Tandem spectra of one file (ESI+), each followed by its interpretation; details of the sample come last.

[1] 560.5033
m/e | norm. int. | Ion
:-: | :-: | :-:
264.2674 | 1.000 | C18H34N+
282.2786 | 0.966 | C18H36NO+
310.3089 | 0.646 | C20H40NO+
542.4911 | 0.638 | C36H64NO2+ (loss of H2O)
124.0866 | 0.396 | 
543.4991 | 0.292 | C36H65NO2+•
265.2721 | 0.271 | 
560.5034 | 0.232 | precursor
558.3720 | 0.158 | 
558.4894 | 0.137 | 
282.2457 | 0.116 | 
262.2608 | 0.114 | 
252.2688 | 0.103 | C17H34N+
512.5033 | 0.095 | 
524.4763 | 0.091 | 
529.4930 | 0.086 | 
130.1586 | 0.084 | C8H20N+
415.9034 | 0.084 | 
544.5274 | 0.084 | 
315.2569 | 0.078 | 
557.4051 | 0.078 | 
558.8776 | 0.076 | 
190.9043 | 0.072 | 
175.1311 | 0.069 | 
223.1073 | 0.069 | 
442.3924 | 0.067 | 
549.3545 | 0.065 | 
558.4253 | 0.065 | 
135.0898 | 0.063 | 
263.1813 | 0.063 | 
466.1892 | 0.063 | 
200.1499 | 0.061 | 
542.4165 | 0.059 | 
557.3665 | 0.059 | 
558.3133 | 0.059 | 
81.0698 | 0.057 | C6H9+
Identity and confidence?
Ion C36H66NO3+, likely [M+H]+ of C36H65NO3; structure open. Likely class: Sphingolipids. Confidence 0.97. Elutes at 9.1 min.

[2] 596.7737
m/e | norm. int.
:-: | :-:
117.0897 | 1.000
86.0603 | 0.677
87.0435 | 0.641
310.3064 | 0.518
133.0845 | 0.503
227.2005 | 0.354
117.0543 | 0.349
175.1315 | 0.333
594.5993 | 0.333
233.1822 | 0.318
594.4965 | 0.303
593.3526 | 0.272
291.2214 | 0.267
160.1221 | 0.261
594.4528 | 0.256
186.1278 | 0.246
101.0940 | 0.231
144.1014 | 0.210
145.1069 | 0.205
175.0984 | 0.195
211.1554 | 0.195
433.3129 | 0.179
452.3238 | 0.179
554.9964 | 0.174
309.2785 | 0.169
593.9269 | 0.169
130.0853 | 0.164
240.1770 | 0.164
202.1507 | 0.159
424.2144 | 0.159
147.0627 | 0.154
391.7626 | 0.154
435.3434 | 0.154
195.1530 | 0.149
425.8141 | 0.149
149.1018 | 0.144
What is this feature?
Low-mass fragments fit 144.1014 C7H14NO2+, 117.0543 C5H9O3+, 87.0435 C4H7O2+, 86.0603 C4H8NO+. Elutes at 8.8 min.

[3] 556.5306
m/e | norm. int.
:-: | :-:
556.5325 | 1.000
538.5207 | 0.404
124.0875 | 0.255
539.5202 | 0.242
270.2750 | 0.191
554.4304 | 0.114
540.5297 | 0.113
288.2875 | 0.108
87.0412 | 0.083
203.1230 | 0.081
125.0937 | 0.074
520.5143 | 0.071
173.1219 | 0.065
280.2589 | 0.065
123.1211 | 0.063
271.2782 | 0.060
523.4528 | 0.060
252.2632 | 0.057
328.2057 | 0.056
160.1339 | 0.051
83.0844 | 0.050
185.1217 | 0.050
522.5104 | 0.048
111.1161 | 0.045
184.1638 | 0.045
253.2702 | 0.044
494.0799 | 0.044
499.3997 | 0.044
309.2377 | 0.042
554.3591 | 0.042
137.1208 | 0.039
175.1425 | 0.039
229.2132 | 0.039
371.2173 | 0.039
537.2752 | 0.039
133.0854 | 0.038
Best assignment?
Low-mass fragments fit 111.1161 C8H15+. Elutes at 9.3 min.

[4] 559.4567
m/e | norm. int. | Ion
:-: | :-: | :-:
227.2003 | 1.000 | C14H27O2+
228.2056 | 0.124 | 
255.2340 | 0.077 | 
199.1665 | 0.058 | 
124.0875 | 0.044 | 
What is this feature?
Composition C32H63O7+; not identified further. A better scan would help confirm this. Confidence 0.96. Elutes at 9.2 min.

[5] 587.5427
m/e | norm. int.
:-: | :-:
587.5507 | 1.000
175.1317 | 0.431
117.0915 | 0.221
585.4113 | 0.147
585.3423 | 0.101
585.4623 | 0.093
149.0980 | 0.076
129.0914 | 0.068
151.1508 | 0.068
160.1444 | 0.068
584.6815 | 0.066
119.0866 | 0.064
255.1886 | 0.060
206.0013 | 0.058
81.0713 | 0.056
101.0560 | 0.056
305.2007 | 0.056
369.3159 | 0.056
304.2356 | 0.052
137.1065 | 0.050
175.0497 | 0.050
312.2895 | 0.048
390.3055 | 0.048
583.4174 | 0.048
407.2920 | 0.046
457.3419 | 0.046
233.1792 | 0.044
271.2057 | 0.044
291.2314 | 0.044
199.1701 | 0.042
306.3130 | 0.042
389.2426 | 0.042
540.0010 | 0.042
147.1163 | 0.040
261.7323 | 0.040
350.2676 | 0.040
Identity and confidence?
Low-mass fragments fit 160.1444 C7H18N3O+, 147.1163 C11H15+, 137.1065 C8H13N2+. Elutes at 9.1 min.

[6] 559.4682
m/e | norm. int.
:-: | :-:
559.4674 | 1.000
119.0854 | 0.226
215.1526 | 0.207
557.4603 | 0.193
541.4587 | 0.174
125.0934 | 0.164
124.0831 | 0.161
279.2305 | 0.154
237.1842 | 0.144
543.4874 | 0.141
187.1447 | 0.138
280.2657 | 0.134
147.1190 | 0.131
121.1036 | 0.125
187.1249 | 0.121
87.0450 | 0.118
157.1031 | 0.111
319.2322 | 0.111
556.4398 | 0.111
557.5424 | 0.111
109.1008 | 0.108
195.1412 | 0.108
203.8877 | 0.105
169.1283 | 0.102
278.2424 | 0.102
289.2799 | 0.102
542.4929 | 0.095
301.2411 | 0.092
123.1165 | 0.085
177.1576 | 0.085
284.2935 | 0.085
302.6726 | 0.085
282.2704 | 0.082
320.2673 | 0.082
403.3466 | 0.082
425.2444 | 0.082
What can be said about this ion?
Tentative composition C34H64NaO4+. This ion alone may not settle the call. Elutes at 9.0 min.

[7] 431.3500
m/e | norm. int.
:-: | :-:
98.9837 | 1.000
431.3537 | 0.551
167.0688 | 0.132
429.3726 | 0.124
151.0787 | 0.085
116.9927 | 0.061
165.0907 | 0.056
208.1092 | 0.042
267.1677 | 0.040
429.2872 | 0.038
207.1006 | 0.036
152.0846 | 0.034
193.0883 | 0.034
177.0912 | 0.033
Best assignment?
Tentative composition C28H47O3+. A better scan would help confirm this. Some main peaks are unassigned, so the spectrum may be mixed. Elutes at 9.2 min.

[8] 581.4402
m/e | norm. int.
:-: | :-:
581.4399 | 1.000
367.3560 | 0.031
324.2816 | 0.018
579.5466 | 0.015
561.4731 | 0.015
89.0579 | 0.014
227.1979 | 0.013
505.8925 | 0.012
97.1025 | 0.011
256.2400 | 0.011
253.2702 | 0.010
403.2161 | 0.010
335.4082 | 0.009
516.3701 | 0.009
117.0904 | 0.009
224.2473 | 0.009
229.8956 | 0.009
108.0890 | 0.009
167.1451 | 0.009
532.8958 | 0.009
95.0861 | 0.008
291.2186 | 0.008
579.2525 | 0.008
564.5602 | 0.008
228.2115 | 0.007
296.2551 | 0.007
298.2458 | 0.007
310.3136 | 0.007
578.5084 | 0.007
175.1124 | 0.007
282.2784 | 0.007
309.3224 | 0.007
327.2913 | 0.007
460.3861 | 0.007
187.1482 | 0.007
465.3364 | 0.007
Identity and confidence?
Tentative composition C32H62NaO7+. This ion alone may not settle the call. Elutes at 9.2 min.

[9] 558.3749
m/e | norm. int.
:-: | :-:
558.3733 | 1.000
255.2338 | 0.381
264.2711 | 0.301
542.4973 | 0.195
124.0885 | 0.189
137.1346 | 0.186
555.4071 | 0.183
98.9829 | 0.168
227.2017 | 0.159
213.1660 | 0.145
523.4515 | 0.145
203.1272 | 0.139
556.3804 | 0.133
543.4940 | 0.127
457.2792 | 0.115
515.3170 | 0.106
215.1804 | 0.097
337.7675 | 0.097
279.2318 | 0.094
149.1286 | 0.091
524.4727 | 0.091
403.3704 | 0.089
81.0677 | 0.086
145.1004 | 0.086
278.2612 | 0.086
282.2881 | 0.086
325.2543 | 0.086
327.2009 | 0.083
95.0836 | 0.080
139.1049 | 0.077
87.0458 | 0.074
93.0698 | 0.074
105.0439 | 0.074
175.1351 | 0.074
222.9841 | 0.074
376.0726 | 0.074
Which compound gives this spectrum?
Low-mass fragments fit 149.1286 C6H17N2O2+, 145.1004 C11H13+, 93.0698 C7H9+. Elutes at 9.1 min.

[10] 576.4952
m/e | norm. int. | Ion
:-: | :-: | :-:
227.1992 | 1.000 | C14H27O2+
228.2062 | 0.211 | 
283.2656 | 0.196 | 
171.1349 | 0.162 | 
137.1065 | 0.128 | 
573.3474 | 0.105 | 
199.1640 | 0.075 | 
324.2932 | 0.070 | 
528.3625 | 0.070 | 
184.0690 | 0.061 | 
266.7031 | 0.059 | 
171.1036 | 0.057 | 
227.1508 | 0.057 | 
255.2212 | 0.057 | 
282.2832 | 0.057 | 
574.3614 | 0.057 | 
534.5269 | 0.056 | 
107.0868 | 0.054 | 
546.4877 | 0.054 | 
527.3600 | 0.052 | 
388.2915 | 0.051 | 
515.3113 | 0.049 | 
555.4207 | 0.049 | 
573.5103 | 0.047 | 
254.2837 | 0.046 | C17H36N+
157.1063 | 0.044 | 
199.1205 | 0.041 | 
399.3325 | 0.041 | 
253.2488 | 0.039 | 
279.2298 | 0.039 | 
427.3441 | 0.039 | 
559.4588 | 0.039 | 
111.0808 | 0.038 | 
147.1143 | 0.038 | 
562.5104 | 0.038 | 
502.2287 | 0.036 | 
What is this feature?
Probably Cer 34:1;O3, C34H67NO4, as [M+Na]+. This ion alone may not settle the call. Confidence 0.76. Elutes at 9.2 min.

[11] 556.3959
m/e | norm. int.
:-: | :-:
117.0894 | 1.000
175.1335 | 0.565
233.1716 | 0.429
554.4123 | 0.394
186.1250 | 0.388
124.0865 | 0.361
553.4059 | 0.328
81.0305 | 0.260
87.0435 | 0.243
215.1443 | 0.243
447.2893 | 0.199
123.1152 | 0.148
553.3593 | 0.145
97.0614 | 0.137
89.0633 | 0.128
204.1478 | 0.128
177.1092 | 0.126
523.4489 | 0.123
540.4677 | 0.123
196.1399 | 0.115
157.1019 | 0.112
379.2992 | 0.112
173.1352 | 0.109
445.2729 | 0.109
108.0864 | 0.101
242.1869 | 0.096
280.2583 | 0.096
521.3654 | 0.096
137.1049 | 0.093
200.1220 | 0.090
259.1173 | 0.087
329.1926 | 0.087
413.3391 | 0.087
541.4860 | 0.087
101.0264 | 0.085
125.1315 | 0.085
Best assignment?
Low-mass fragments fit 124.0865 C6H10N3+, 87.0435 C4H7O2+. Elutes at 8.8 min.

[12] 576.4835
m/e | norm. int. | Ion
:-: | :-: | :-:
227.2003 | 1.000 | C14H27O2+
228.2037 | 0.300 | 
576.4835 | 0.125 | precursor
255.2345 | 0.087 | 
199.1657 | 0.074 | 
559.4700 | 0.048 | 
573.3770 | 0.037 | 
128.1411 | 0.034 | 
282.2807 | 0.032 | 
Best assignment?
Tentative composition C32H66NO7+. This ion alone may not settle the call. Confidence 0.82. Elutes at 9.2 min.

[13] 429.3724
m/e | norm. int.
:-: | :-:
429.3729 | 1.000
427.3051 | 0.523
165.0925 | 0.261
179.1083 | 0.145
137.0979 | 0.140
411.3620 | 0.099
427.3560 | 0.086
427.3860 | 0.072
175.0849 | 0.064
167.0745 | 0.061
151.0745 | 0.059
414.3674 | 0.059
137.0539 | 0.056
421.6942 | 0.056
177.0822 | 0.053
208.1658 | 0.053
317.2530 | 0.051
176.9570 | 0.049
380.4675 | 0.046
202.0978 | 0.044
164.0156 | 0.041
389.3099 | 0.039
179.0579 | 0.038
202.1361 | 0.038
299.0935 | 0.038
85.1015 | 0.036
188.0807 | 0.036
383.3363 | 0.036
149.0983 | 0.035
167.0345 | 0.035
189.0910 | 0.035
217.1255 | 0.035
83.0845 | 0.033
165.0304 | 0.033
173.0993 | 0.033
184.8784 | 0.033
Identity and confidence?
Tentative composition C29H49O2+. Elutes at 9.1 min.

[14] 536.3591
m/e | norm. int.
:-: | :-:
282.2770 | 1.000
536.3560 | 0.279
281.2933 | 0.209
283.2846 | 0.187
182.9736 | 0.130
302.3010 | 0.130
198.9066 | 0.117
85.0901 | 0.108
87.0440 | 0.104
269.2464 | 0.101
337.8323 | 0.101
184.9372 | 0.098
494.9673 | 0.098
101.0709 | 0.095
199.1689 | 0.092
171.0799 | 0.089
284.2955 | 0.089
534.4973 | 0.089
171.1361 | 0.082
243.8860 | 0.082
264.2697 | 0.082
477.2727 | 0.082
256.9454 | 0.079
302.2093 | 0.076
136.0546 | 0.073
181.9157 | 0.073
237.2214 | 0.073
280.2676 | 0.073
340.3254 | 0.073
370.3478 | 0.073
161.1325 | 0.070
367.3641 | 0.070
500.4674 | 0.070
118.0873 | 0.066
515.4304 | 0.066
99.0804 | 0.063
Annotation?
Low-mass fragments fit 161.1325 C12H17+, 101.0709 C4H9N2O+, 99.0804 C6H11O+, 87.0440 C4H7O2+. Elutes at 9.2 min.

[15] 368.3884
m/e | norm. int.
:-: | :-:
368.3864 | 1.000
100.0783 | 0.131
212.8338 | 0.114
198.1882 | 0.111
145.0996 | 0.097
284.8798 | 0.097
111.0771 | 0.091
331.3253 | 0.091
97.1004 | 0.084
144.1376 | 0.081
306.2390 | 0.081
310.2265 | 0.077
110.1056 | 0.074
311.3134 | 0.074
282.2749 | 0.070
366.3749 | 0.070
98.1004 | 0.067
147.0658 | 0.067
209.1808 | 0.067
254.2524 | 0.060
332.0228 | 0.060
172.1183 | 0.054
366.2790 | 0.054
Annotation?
Tentative composition C24H50NO+. A better scan would help confirm this. Elutes at 8.9 min.

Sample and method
Species: Homo sapiens
MS platform: maXis impact HD
Extract: 90% ethanol-water
Method: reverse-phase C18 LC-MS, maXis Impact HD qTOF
Material: stool (fecal swab)
Data set: American Gut Phase 1 - Metabolomics
